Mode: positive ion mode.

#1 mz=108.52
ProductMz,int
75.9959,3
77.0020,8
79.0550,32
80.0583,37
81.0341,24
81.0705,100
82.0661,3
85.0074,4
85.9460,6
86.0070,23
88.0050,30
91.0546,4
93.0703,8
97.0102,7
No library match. Formula: undetermined. tR 0.1 min.

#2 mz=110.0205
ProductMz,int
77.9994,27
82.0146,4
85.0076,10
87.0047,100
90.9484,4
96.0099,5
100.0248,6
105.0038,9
Probably not a sample metabolite as such: magnesium adduct ion, MgC2H4N3O+. Confidence 0.92. tR 0.2 min.

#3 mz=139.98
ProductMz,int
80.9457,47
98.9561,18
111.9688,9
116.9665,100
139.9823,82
Reads as inorganic or metal-containing ion. Confidence 0.80. tR 0.2 min.

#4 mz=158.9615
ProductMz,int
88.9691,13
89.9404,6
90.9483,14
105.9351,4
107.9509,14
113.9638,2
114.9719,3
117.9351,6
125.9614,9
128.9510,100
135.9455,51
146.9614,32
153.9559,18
Reads as inorganic or metal-containing ion. Confidence 0.80. tR 0.0 min.

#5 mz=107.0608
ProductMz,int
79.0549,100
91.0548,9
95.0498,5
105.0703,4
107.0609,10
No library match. Formula: undetermined. Fragments with one fitting formula: 79.0549 C6H7+. tR 0.1 min.

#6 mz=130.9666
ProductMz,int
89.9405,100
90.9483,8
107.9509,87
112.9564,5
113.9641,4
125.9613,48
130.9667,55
Reads as inorganic or metal-containing ion. Confidence 0.80. tR 0.2 min.

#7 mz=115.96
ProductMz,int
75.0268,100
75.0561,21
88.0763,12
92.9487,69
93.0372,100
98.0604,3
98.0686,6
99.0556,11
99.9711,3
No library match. Formula: undetermined. tR 0.0 min.

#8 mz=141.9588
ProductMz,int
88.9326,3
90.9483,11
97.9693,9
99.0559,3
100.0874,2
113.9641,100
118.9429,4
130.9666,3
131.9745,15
Reads as inorganic or metal-containing ion. Confidence 0.80. tR 0.0 min.

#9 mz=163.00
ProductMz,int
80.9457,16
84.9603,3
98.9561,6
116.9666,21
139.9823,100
Reads as inorganic or metal-containing ion. Confidence 0.80. tR 0.2 min.

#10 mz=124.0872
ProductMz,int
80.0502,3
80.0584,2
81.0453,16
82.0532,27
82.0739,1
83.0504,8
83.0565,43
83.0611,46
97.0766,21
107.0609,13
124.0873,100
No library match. Formula: undetermined. Fragments with one fitting formula: 97.0766 C5H9N2+, 83.0611 C4H7N2+, 81.0453 C4H5N2+, 80.0502 C5H6N+. tR 0.0 min.

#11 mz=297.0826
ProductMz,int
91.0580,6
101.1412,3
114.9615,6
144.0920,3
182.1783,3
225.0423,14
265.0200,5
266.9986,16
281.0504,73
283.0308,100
Probably not a sample metabolite as such: iron adduct ion, FeC10H25O4S+. Confidence 0.68. tR 0.1 min.

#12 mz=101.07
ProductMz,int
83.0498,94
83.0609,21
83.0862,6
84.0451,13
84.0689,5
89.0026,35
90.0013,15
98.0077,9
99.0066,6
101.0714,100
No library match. Formula: undetermined. Fragments with one fitting formula: 84.0451 C4H6NO+, 83.0609 C4H7N2+. tR 0.0 min.

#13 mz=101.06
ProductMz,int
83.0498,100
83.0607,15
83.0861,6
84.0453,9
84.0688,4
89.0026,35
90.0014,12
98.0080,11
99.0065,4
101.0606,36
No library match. Formula: undetermined. Fragments with one fitting formula: 83.0498 C5H7O+. tR 0.1 min.

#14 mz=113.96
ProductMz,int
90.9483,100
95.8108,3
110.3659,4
Reads as inorganic or metal-containing ion. A better scan would help confirm this. Confidence 0.55. tR 0.2 min.

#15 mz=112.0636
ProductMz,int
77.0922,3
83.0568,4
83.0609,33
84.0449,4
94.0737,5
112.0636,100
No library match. Formula: undetermined. Fragments with one fitting formula: 84.0449 C4H6NO+, 83.0609 C4H7N2+. tR 0.1 min.

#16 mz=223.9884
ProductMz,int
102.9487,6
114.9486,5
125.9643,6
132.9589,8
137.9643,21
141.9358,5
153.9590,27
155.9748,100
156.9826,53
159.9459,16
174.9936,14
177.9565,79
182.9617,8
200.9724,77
Reads as inorganic or metal-containing ion. Confidence 0.80. tR 0.2 min.

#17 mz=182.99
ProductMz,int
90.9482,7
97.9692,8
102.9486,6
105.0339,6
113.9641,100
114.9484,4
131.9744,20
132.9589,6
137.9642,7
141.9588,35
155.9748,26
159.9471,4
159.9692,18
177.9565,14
Reads as inorganic or metal-containing ion. Confidence 0.80. tR 0.0 min.

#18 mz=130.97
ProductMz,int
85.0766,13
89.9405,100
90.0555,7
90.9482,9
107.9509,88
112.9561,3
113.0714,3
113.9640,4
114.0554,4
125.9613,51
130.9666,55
Reads as inorganic or metal-containing ion. Confidence 0.80. tR 0.1 min.

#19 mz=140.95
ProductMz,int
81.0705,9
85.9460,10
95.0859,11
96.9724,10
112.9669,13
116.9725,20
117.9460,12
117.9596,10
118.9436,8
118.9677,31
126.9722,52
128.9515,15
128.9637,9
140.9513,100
Reads as inorganic or metal-containing ion. Confidence 0.80. tR 0.1 min.

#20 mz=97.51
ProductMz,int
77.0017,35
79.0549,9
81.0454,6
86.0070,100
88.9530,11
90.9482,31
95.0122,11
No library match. Formula: undetermined. tR 0.1 min.

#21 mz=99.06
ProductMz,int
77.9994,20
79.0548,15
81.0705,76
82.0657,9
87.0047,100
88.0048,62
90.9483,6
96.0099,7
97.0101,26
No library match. Formula: undetermined. Fragments with one fitting formula: 79.0548 C6H7+. tR 0.1 min.

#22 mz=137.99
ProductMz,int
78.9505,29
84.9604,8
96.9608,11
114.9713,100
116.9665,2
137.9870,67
Reads as inorganic or metal-containing ion. Confidence 0.80. tR 0.2 min.

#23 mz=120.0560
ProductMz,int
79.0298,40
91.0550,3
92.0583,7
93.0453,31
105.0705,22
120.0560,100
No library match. Formula: undetermined. Fragments with one fitting formula: 91.0550 C7H7+. tR 0.1 min.

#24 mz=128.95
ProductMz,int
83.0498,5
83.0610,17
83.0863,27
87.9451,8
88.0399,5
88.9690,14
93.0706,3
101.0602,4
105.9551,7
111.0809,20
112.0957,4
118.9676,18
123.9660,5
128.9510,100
Reads as inorganic or metal-containing ion. A better scan would help confirm this. Confidence 0.78. tR 0.1 min.

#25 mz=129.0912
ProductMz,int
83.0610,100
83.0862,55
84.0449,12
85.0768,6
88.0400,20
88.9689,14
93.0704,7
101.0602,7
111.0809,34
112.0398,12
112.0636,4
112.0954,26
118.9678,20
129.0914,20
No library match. Formula: undetermined. Fragments with one fitting formula: 85.0768 C4H9N2+, 84.0449 C4H6NO+, 83.0862 C6H11+, 83.0610 C4H7N2+. tR 0.0 min.

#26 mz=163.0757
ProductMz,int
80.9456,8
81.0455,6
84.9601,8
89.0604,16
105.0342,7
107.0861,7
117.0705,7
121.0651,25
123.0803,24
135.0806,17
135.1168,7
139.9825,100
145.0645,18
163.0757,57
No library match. Formula: undetermined. Fragments with one fitting formula: 117.0705 C9H9+, 107.0861 C8H11+. tR 0.0 min.

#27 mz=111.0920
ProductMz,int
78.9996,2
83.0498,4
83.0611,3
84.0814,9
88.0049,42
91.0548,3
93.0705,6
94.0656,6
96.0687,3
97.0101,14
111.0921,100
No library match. Formula: undetermined. Fragments with one fitting formula: 94.0656 C6H8N+, 84.0814 C5H10N+, 83.0611 C4H7N2+. Commonly read as 84.0814 (lysine or pipecolate immonium), though other structures fit. tR 0.0 min.

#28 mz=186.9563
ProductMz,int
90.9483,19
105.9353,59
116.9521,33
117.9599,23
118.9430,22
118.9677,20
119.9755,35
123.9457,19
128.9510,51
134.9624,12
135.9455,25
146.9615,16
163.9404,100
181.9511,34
Reads as inorganic or metal-containing ion. Confidence 0.80. tR 0.2 min.

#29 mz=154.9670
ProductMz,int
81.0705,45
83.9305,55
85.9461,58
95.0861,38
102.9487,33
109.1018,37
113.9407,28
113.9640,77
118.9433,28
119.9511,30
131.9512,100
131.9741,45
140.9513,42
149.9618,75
Reads as inorganic or metal-containing ion. Confidence 0.80. tR 0.0 min.

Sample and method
MS platform: Q Exactive
Material: mixture of 137 standard compounds
Method: Q Exactive
Dose: 1 uM
Run type: standard
Project: 137 Standarts QE No Background
